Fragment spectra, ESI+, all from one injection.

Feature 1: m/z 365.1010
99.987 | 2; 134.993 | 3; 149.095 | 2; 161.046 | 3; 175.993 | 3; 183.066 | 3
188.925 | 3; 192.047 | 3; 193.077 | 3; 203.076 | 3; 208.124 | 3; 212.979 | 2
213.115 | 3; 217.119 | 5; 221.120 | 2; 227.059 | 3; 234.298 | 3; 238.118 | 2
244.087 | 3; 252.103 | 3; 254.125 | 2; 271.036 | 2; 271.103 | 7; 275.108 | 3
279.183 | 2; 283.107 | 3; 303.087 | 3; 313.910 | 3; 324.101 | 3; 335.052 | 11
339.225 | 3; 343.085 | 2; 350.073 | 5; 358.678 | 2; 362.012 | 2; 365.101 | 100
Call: Composition C19H18NaO6+; not identified further. This scan alone may not settle the call. Retention time: 317 s.

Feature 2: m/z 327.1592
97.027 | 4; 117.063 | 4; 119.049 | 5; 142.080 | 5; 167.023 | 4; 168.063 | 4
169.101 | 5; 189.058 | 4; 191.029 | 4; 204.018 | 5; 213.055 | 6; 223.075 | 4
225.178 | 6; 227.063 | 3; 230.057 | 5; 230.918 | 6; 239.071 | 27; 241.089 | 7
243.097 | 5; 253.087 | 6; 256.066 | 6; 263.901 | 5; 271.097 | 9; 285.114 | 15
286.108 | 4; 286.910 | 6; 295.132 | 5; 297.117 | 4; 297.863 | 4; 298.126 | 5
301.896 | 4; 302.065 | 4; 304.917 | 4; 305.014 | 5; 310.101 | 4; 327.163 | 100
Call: Losses from the precursor: CH4O to 295.132, C4H8 to 271.097. Candidate ion formulas, none certain: C20H23O4+ (score 0.72, explains 50%). The first would be C20H22O4 as [M+H]+. Under C20H23O4+: assigned ions: 295.132 C19H19O3+, 285.114 C17H17O4+, 271.097 C16H15O4+, 253.087 C16H13O3+, 239.071 C15H11O3+, 223.075 C15H11O2+, 213.055 C13H9O3+, 169.101 C13H13+, 119.049 C8H7O+, 97.027 C5H5O2+. Retention time: 308 s.

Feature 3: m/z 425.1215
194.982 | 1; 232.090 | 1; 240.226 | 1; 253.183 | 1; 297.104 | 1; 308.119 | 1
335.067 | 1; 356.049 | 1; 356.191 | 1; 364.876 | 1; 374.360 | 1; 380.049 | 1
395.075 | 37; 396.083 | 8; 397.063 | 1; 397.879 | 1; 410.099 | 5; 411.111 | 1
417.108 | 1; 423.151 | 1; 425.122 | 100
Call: [M+Na]+ of C21H22O8; best candidate, uncertain: Nobiletin, COc1ccc(-c2cc(=O)c3c(OC)c(OC)c(OC)c(OC)c3o2)cc1OC. Likely class: Flavonoids. (p = 0.68). Retention time: 313 s.
Possible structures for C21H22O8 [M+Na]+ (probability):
Nobiletin, COc1ccc(-c2cc(=O)c3c(OC)c(OC)c(OC)c(OC)c3o2)cc1OC: 0.68
something else: 0.32
Peak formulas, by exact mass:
m/z 395.075 C19H16NaO8+ loss of C2H6
m/z 425.122 C21H22NaO8+ (precursor)

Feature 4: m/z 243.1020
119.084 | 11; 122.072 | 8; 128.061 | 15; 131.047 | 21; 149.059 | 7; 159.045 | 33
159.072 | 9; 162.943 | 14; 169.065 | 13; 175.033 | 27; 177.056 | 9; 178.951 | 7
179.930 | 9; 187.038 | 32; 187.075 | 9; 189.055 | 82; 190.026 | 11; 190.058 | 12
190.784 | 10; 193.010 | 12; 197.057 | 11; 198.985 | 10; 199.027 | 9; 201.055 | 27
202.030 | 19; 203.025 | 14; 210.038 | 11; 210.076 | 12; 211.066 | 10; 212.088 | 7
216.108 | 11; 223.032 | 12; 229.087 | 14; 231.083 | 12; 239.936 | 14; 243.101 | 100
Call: Composition C15H15O3+; not identified further. Retention time: 296 s.

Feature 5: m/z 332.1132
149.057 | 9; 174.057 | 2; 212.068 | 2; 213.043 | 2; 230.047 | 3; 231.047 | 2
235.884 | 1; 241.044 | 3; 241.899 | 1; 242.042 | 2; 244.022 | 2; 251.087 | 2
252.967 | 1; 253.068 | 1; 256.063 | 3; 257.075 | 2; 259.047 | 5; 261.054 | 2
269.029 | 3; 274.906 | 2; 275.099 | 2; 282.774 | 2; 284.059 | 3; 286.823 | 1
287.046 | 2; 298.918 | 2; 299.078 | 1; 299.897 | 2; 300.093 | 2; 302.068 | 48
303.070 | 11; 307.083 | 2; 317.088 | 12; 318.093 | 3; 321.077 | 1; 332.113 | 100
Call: C17H18NO6+; most likely C17H17NO6 as [M+H]+. No structure assigned. This scan alone may not settle the call. (p = 0.83). Retention time: 309 s.
Possible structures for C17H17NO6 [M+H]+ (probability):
1,6-dihydroxy-3,4,5-trimethoxy-10-methylacridin-9-one, COc1cc(O)c2c(=O)c3ccc(O)c(OC)c3n(C)c2c1OC: 0.05
Citibrasine, COc1c(OC)c(OC)c2c(c1O)c(=O)c1cccc(O)c1n2C: 0.05
something else: 0.90
Peak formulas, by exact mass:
m/z 302.068 C15H12NO6+ loss of C2H6
m/z 332.113 C17H18NO6+ (precursor)

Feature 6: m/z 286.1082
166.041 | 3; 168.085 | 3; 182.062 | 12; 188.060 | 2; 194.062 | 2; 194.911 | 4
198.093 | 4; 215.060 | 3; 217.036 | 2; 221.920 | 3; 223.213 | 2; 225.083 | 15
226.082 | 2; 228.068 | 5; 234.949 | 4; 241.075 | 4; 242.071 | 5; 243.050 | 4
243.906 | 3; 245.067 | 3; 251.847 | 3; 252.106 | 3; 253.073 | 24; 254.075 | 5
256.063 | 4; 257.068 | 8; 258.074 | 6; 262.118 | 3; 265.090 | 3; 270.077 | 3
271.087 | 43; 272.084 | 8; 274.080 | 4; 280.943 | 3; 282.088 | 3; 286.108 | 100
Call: Composition C16H16NO4+; not identified further. Retention time: 295 s.

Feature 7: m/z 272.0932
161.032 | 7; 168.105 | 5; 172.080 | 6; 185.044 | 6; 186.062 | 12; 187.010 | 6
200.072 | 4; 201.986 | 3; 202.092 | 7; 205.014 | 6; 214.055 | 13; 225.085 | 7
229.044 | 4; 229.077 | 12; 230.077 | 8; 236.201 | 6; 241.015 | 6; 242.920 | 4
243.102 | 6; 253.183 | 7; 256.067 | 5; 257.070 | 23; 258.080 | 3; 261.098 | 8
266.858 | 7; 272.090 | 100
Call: Tentative composition C15H14NO4+. This scan alone may not settle the call. Retention time: 303 s.

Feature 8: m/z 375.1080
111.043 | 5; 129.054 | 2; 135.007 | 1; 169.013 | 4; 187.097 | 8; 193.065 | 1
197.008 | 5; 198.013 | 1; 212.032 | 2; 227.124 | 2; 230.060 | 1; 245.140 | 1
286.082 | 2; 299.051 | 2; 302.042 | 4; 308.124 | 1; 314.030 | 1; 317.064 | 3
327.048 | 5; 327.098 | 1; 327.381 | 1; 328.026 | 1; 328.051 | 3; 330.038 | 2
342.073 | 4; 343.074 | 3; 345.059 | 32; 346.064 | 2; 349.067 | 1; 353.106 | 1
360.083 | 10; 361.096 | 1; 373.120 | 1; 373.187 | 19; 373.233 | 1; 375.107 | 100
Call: [M+H]+ of C19H18O8; a weak lead is Gardenin D, COc1ccc(-c2cc(=O)c3c(O)c(OC)c(OC)c(OC)c3o2)cc1O or something close to it. Likely class: Flavonoids. (p = 0.51). Retention time: 317 s.
Peak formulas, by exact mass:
m/z 111.043 C6H7O2+
m/z 129.054 C6H9O3+
m/z 169.013 C7H5O5+
m/z 197.008 C8H5O6+
m/z 317.064 C16H13O7+ loss of C3H6O
m/z 327.048 C17H11O7+ loss of C2H8O
m/z 345.059 C17H13O8+ loss of C2H6
m/z 375.107 C19H19O8+ (precursor)

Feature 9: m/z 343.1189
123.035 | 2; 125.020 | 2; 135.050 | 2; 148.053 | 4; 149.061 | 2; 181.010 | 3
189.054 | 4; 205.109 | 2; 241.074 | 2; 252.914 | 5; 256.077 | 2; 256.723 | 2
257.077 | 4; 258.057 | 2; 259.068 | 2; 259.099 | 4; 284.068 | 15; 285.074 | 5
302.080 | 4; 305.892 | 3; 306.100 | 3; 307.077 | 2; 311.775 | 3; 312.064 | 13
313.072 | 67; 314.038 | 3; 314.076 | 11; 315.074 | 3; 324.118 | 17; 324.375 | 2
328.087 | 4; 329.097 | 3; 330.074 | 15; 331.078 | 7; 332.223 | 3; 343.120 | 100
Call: C19H19O6+; most likely C19H18O6 as [M+H]+. No structure assigned. (p = 0.84). Retention time: 296 s.
Possible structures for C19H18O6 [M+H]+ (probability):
6-Demethoxytangeretin, COc1ccc(-c2cc(=O)c3c(OC)cc(OC)c(OC)c3o2)cc1: 0.11
something else: 0.89
Peak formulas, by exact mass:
m/z 189.054 C11H9O3+
m/z 313.072 C17H13O6+ loss of C2H6
m/z 343.120 C19H19O6+ (precursor)

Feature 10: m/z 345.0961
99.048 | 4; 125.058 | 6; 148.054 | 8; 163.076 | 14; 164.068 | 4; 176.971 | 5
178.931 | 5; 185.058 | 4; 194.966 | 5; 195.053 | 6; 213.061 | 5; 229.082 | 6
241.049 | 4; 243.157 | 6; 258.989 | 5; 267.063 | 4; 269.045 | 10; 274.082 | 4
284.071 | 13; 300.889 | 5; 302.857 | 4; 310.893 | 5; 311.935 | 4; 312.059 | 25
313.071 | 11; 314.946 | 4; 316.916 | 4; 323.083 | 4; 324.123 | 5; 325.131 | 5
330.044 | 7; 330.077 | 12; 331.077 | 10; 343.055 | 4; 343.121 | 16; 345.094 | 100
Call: C18H17O7+; most likely C18H16O7 as [M+H]+. No structure assigned. Retention time: 297 s.

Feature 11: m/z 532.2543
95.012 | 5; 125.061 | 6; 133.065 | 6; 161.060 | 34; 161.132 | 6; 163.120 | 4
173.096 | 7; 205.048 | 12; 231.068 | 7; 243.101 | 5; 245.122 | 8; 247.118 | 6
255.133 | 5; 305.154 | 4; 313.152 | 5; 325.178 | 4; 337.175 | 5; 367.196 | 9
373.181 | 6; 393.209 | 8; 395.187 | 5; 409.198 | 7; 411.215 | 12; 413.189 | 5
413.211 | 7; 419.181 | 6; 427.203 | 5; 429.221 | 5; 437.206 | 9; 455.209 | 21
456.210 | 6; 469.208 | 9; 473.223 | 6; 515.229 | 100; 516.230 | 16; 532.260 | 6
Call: Tentative composition C28H38NO9+. (p = 0.60). Retention time: 318 s.
Possible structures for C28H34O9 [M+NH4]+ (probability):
CC(=O)OC1CC2C(C)(C)OC3CC(=O)OCC32C2CCC3(C)C(c4ccoc4)OC(=O)C4OC43C12C: 0.11
Citreohybriddione C, COC(=O)C12C(=O)C3(C)OC(C)(C=C4C56CCC(OC(C)=O)C(C)(C)C5C(CC41C)OC6=O)C2(C)C3=O: 0.03
something else: 0.86
Peak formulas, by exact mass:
m/z 95.012 C5H3O2+
m/z 133.065 C9H9O+
m/z 161.060 C10H9O2+
m/z 161.132 C12H17+
m/z 173.096 C12H13O+
m/z 205.048 C11H9O4+
m/z 243.101 C15H15O3+
m/z 247.118 C11H19O6+
m/z 305.154 C21H21O2+
m/z 325.178 C21H25O3+
m/z 367.196 C16H31O9+
m/z 373.181 C25H25O3+
m/z 395.187 C24H27O5+
m/z 409.198 C25H29O5+
m/z 411.215 C25H31O5+
m/z 419.181 C26H27O5+
m/z 455.209 C26H31O7+ loss of C2H7NO2
m/z 515.229 C28H35O9+ loss of NH3
m/z 532.260 C28H38NO9+ (precursor)

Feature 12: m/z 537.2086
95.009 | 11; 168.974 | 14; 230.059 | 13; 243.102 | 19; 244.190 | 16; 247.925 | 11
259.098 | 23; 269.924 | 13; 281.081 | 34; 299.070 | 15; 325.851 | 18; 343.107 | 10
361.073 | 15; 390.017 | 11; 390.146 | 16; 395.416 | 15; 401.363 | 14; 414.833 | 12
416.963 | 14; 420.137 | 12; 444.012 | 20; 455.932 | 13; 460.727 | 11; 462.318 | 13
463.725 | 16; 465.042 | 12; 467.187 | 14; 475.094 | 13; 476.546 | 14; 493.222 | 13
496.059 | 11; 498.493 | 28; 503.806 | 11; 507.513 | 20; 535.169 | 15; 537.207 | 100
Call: Composition C30H33O9+; not identified further. This scan alone may not settle the call. Much of the strong signal is not assigned to this ion. Retention time: 320 s.

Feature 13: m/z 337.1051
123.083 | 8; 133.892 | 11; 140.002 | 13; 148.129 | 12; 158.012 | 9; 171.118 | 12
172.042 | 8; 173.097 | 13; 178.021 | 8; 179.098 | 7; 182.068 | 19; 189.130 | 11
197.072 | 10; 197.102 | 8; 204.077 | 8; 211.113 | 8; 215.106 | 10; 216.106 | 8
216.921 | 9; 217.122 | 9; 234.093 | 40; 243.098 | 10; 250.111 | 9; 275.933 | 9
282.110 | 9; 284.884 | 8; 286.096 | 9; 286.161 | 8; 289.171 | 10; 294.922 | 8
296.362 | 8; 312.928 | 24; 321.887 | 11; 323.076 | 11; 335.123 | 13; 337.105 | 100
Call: Composition C18H18NaO5+; not identified further. Another ion of the same compound would help confirm this. Much of the strong signal is not assigned to this ion. Retention time: 320 s.

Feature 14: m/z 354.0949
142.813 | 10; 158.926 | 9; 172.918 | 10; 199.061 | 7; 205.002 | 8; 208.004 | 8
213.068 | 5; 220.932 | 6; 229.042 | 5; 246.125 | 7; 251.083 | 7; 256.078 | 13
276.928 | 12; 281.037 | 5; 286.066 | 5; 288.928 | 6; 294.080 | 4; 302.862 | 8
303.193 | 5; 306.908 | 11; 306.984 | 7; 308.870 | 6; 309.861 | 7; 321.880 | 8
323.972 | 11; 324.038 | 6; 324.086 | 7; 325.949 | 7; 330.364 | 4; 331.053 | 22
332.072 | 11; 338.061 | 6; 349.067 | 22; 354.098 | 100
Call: Composition C17H17NNaO6+; not identified further. Another ion of the same compound would help confirm this. Retention time: 308 s.

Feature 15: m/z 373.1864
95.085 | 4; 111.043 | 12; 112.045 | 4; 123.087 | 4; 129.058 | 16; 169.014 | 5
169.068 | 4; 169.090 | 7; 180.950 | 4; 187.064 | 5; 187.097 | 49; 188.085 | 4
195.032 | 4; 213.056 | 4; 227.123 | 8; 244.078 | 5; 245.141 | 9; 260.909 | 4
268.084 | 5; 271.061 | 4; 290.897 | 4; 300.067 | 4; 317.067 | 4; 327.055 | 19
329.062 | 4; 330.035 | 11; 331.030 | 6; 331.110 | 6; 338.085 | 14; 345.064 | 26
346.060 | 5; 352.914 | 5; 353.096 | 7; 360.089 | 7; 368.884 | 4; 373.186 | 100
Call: Composition C18H29O8+; not identified further. This scan alone may not settle the call. Retention time: 313 s.

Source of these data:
Organism or sample type: Citrus sinensis
Acquired on: maXis 4G
Preparation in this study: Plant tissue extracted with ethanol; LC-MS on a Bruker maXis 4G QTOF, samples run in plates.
Material: Budwood
Strain: Parson Brown
Genotype: rootstock: Sour Orange
Hlb disease rating: 2.5
Health: Survivor
Dataset: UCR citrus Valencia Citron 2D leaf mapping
